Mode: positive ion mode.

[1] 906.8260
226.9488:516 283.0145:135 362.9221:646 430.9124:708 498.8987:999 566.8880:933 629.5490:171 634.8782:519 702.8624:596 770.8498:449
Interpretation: Likely salt cluster ion: C13H13O26Na14+. Confidence 0.70. RT 984 s.

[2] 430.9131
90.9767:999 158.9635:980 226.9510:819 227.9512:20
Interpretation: Likely salt cluster ion: C6H6O12Na7+. Confidence 0.84. RT 1001 s.

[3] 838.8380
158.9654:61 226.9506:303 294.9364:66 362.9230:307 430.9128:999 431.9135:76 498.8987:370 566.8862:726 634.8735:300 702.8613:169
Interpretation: Likely salt cluster ion: C12H8O20F6Na11+. Confidence 0.92. RT 1016 s.

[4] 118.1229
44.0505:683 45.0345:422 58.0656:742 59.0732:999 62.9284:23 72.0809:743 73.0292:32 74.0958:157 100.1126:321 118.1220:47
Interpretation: Likely N,N-Diethylethanolamine, CCN(CC)CCO (C6H15NO, [M+H]+). Likely class: Organonitrogen compounds. Confidence 0.80. RT 1013 s.
Fragment ions: 118.1220 C6H16NO+ precursor; 100.1126 C6H14N+ (loss of H2O); 74.0958 C4H12N+ (loss of C2H4O); 72.0809 C4H10N+ (loss of C2H6O); 58.0656 C3H8N+ (loss of C3H8O)
Candidates for C6H15NO [M+H]+, with the chance of each: N,N-Diethylethanolamine, CCN(CC)CCO: 0.80; other: 0.20

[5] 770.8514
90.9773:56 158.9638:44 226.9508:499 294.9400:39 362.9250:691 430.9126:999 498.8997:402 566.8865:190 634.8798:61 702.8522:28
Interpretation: Likely salt cluster ion: C11H7O18F6Na10+. Confidence 0.90. RT 1011 s.

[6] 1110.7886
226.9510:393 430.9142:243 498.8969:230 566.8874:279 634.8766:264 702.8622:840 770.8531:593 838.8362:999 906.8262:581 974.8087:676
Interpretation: Likely salt cluster ion: C16H12O28F6Na15+. Confidence 0.61. RT 1000 s.

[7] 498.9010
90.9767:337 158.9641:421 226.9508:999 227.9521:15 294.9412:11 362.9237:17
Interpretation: Likely salt cluster ion: C7H3O10F6Na6+. Confidence 0.96. RT 1006 s.

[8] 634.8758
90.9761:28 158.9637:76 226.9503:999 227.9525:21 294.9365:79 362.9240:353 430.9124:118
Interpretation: Reads as inorganic or metal-containing ion. Confidence 0.80. RT 1009 s.

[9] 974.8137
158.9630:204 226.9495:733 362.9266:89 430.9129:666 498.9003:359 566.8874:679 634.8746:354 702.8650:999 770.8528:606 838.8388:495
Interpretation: Likely salt cluster ion: C14H14O28Na15+. Confidence 0.73. RT 990 s.

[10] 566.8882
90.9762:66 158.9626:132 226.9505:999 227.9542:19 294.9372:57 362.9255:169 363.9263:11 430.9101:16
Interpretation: Reads as inorganic or metal-containing ion. Confidence 0.80. RT 1005 s.

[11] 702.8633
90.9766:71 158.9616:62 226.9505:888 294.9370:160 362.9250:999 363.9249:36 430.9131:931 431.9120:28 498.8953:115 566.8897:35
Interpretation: Likely salt cluster ion: C10H10O20Na11+. Confidence 0.89. RT 1008 s.

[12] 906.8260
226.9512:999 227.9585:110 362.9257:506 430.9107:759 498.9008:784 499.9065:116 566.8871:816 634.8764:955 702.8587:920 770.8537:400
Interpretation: Likely salt cluster ion: C13H13O26Na14+. Confidence 0.64. RT 1017 s.

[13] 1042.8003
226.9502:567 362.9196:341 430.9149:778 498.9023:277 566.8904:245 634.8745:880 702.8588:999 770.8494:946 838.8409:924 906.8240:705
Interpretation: Likely salt cluster ion: C15H13O28F3Na15+. Confidence 0.73. RT 986 s.

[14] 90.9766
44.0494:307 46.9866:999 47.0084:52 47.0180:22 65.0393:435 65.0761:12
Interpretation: Neutral losses: CO2 to 46.9866. RT 1015 s.

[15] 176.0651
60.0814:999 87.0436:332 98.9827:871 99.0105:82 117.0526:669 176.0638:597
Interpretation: Unknown. RT 991 s.

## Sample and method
Source: Homo sapiens
Instrument: 6545 Q-TOF LC/MS
Study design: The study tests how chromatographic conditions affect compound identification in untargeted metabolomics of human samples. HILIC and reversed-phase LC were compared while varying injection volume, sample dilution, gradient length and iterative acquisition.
Dose: 8 uL injection
Dataset: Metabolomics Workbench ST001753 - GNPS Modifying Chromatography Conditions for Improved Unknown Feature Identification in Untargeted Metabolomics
